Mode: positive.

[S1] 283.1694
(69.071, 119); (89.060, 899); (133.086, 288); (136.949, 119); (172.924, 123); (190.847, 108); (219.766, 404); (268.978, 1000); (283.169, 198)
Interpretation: Ion formula C19H23O2+; adduct and structure open. This scan alone may not settle the call. Some main peaks are unassigned, so the spectrum may be mixed. RT = 2.1 min

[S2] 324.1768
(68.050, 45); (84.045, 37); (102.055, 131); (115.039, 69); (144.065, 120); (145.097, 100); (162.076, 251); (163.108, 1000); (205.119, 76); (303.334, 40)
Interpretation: Ion C12H26N3O7+, likely [M+H]+ of C12H25N3O7; structure open. Likely class: Organooxygen compounds. RT = 2.0 min.
Fragment ions: 68.050 C4H6N+; 102.055 C4H8NO2+; 115.039 C5H7O3+; 144.065 C6H10NO3+; 145.097 C6H13N2O2+; 162.076 C6H12NO4+; 163.108 C6H15N2O3+; 205.119 C8H17N2O4+
Candidates for C12H25N3O7 [M+H]+, with the chance of each: 0.27 4-O-(6-Amino-6-deoxy-glucopyranosyl)-2-deoxy-streptamine, NCC1OC(OC2C(N)CC(N)C(O)C2O)C(O)C(O)C1O; 0.21 Paromamine, NC1CC(N)C(OC2OC(CO)C(O)C(O)C2N)C(O)C1O; 0.10 Tobramycin, fragment AB or degraded, NC1CC(N)C(OC2OC(CO)C(O)C(N)C2O)C(O)C1O; 0.42 none of these

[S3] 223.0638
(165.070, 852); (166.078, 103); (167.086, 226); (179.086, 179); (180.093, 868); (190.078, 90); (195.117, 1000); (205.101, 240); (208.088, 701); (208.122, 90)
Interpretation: Probably not a sample metabolite as such: calcium adduct ion, CaC10H15O3+. RT = 2.0 min

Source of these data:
Acquired on: Q Exactive HF
Preparation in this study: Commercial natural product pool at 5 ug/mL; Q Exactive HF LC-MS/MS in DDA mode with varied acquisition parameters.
Run details: dose: 5 ug/mL; method: DDA, microscans 3; material: commercial natural products pool
Title: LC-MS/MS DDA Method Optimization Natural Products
Tags: Natural compounds, Parameters, DDA
